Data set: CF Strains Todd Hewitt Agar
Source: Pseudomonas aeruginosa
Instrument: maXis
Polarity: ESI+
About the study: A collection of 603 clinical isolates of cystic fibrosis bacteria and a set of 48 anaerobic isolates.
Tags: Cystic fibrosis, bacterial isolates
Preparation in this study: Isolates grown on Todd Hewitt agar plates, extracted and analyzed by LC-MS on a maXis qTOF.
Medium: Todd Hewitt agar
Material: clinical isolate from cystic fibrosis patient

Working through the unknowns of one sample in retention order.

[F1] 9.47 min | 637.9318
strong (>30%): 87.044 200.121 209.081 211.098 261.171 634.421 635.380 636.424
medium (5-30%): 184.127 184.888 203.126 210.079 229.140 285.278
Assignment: By mass alone: 87.044 C4H7O2+. Formula: undetermined. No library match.

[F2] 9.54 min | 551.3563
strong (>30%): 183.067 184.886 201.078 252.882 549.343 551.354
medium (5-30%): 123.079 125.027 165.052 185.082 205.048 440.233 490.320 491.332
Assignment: Best ion formula, uncertain: C29H52NaO8+. This scan alone may not settle the call.

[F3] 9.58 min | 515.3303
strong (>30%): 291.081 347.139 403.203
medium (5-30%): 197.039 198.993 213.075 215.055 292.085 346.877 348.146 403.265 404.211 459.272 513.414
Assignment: Best ion formula, uncertain: C31H48O4P+. This scan alone may not settle the call. Estimated probability 0.74.
Peak assignments: m/z 403.203 C23H32O4P+ | m/z 347.139 C19H24O4P+

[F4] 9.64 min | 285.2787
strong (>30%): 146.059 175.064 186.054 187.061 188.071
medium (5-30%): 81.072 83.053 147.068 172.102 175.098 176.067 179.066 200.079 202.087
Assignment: Best ion formula, uncertain: C18H37O2+. Some main peaks are unassigned, so the spectrum may be mixed.

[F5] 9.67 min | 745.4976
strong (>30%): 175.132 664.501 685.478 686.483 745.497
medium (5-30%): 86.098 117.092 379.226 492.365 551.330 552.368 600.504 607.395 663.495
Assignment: Neutral losses: C2H4O2 to 685.478. By mass alone: 117.092 C6H13O2+. Formula: undetermined. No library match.

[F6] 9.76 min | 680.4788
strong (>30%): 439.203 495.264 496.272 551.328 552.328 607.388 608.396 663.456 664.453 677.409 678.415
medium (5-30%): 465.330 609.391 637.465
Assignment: Best ion formula, uncertain: C42H67NO4P+.

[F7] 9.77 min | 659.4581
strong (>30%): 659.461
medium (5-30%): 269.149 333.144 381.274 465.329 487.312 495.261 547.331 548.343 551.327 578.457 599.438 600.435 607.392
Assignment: C36H64N2NaO7+; most likely C36H64N2O7 as [M+Na]+. No structure assigned. This scan alone may not settle the call. Estimated probability 0.82.
Peak assignments: m/z 659.461 precursor | m/z 599.438 C34H60N2NaO5+ | m/z 547.331 C28H48N2NaO7+ | m/z 487.312 C26H44N2NaO5+

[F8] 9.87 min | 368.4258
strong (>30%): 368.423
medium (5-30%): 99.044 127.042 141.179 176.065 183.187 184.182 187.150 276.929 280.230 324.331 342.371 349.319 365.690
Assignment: Best ion formula, uncertain: C25H54N+. This scan alone may not settle the call.

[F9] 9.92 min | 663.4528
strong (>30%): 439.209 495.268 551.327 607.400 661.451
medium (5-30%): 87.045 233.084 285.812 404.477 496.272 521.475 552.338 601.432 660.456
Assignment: Best ion formula, uncertain: C42H64O4P+.

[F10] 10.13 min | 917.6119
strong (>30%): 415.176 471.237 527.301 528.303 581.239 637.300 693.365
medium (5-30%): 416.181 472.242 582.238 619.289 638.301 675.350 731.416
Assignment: Tentatively CC(C)(C)c1cc(CCC(=O)OCC(CO)(COC(=O)CCc2cc(C(C)(C)C)c(O)c(C(C)(C)C)c2)COC(=O)CCc2cc(C(C)(C)C)c(O)c(C(C)(C)C)c2)cc(C(C)(C)C)c1O (C56H84O10, [M+H]+). This scan alone may not settle the call. Estimated probability 0.67.
Possible structures for C56H84O10 [M+H]+ (probability): CC(C)(C)c1cc(CCC(=O)OCC(CO)(COC(=O)CCc2cc(C(C)(C)C)c(O)c(C(C)(C)C)c2)COC(=O)CCc2cc(C(C)(C)C)c(O)c(C(C)(C)C)c2)cc(C(C)(C)C)c1O 67% | none of these 33%
Peak assignments: m/z 731.416 C44H59O9+ | m/z 693.365 C40H53O10+ | m/z 675.350 C40H51O9+ | m/z 637.300 C36H45O10+ | m/z 619.289 C36H43O9+ | m/z 581.239 C32H37O10+ | m/z 527.301 C31H43O7+ | m/z 471.237 C27H35O7+ | m/z 415.176 C23H27O7+

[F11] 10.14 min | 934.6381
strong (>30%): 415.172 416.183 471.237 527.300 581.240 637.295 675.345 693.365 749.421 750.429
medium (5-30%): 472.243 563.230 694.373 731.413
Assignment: Best ion formula, uncertain: C56H88NO10+. This ion alone may not settle the call. Estimated probability 0.65.
Peak assignments: m/z 749.421 C44H61O10+ | m/z 693.365 C40H53O10+ | m/z 637.295 C36H45O10+ | m/z 581.240 C32H37O10+ | m/z 527.300 C31H43O7+ | m/z 471.237 C27H35O7+ | m/z 416.183 C26H26NO4+ | m/z 415.172 C23H27O7+

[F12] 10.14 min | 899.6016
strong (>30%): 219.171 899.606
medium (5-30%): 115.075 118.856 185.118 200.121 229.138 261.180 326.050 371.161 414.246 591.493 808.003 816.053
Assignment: Best ion formula, uncertain: C56H83O9+. This ion alone may not settle the call.

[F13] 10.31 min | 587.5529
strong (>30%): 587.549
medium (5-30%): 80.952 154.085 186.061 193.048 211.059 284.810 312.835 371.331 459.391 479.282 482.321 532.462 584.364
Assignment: Best ion formula, uncertain: C36H72N2NaO2+. This ion alone may not settle the call.

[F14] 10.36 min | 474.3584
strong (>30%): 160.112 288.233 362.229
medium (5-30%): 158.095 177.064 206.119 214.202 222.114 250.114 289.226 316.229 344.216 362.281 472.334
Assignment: Best ion formula, uncertain: C29H48NO4+.

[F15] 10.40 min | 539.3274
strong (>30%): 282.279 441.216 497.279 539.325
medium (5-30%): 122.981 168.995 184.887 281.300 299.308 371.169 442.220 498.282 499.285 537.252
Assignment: Ion formula C31H49NaO4P+; adduct and structure open. This ion alone may not settle the call.

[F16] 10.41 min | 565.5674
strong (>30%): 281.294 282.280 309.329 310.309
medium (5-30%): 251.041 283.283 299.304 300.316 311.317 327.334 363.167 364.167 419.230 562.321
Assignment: Best ion formula, uncertain: C36H73N2O2+. This scan alone may not settle the call.

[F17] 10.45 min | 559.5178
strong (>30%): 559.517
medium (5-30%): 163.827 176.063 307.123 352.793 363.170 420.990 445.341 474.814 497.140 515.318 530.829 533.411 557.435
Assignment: Best ion formula, uncertain: C34H68N2NaO2+. This ion alone may not settle the call.

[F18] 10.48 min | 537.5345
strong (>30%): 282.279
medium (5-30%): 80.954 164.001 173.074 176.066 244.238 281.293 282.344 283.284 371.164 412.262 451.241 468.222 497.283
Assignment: Best ion formula, uncertain: C34H69N2O2+. Estimated probability 0.57.
Possible structures for C34H68N2O2 [M+H]+ (probability): N-[2-(hexadecanoylamino)ethyl]hexadecanamide, CCCCCCCCCCCCCCCC(=O)NCCNC(=O)CCCCCCCCCCCCCCC 38% | none of these 62%
Peak assignments: m/z 282.279 C18H36NO+ | m/z 281.293 C18H37N2+

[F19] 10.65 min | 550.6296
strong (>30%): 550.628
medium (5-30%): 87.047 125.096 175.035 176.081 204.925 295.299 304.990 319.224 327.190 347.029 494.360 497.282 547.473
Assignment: Best ion formula, uncertain: C38H80N+. This scan alone may not settle the call. Some main peaks are unassigned, so the spectrum may be mixed.

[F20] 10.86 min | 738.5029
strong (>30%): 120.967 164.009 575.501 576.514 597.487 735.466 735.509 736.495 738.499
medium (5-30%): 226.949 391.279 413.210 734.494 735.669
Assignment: Best ion formula, uncertain: C39H74NNaO8P+.

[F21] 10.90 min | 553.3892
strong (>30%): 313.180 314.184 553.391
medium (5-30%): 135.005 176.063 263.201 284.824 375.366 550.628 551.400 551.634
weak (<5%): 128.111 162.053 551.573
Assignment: Tentatively vitamin e succinate, Cc1c(C)c2c(c(C)c1OC(=O)CCC(=O)O)CCC(C)(CCCC(C)CCCC(C)CCCC(C)C)O2 or a related isomer (C33H54O5, [M+Na]+). This scan alone may not settle the call. Estimated probability 0.53.
Possible structures for C33H54O5 [M+Na]+ (probability): vitamin e succinate, Cc1c(C)c2c(c(C)c1OC(=O)CCC(=O)O)CCC(C)(CCCC(C)CCCC(C)CCCC(C)C)O2 53% | none of these 47%
Peak assignments: m/z 313.180 C20H25O3+ | m/z 263.201 C17H27O2+ | m/z 135.005 C5H4NaO3+

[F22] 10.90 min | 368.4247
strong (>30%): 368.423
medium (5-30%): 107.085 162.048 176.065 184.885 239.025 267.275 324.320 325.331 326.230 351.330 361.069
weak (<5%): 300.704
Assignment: Best ion formula, uncertain: C25H54N+. This scan alone may not settle the call.

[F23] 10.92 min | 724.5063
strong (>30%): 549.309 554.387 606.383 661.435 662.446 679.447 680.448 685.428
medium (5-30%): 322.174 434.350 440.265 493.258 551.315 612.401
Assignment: Neutral losses: C2H7N to 679.447. Formula: undetermined. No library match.

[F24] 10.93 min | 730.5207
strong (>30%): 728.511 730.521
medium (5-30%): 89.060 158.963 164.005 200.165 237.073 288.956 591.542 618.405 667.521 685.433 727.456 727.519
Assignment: By mass alone: 89.060 C4H9O2+. Possible markers: 89.060 (polyethylene glycol unit). Formula: undetermined. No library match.

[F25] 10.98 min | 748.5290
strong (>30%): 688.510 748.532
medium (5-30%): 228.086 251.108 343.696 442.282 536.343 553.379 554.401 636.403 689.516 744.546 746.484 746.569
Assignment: Best ion formula, uncertain: C41H75NNaO9+. This ion alone may not settle the call. Estimated probability 0.64.
Peak assignments: m/z 748.532 precursor | m/z 688.510 C39H71NNaO7+ | m/z 636.403 C33H59NNaO9+ | m/z 442.282 C23H40NO7+ | m/z 251.108 C17H15O2+ | m/z 228.086 C10H14NO5+

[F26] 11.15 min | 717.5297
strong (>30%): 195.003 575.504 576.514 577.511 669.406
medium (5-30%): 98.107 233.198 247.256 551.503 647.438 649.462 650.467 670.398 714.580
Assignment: Neutral losses: C5H8 to 649.462. Formula: undetermined. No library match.

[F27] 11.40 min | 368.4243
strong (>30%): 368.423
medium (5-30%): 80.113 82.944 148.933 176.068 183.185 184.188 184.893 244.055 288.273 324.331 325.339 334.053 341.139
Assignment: Best ion formula, uncertain: C25H54N+. This scan alone may not settle the call.

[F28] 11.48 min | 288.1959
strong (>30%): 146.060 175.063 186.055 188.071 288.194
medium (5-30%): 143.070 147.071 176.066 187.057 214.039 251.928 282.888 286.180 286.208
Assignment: Ion formula C18H26NO2+; adduct and structure open.

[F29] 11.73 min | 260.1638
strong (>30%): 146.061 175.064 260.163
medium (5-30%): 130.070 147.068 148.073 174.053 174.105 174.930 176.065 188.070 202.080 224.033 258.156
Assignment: Tentatively 2-heptyl-3-hydroxy-4(1H)-Quinolone, CCCCCCCc1nc2ccccc2c(O)c1O (C16H21NO2, [M+H]+).
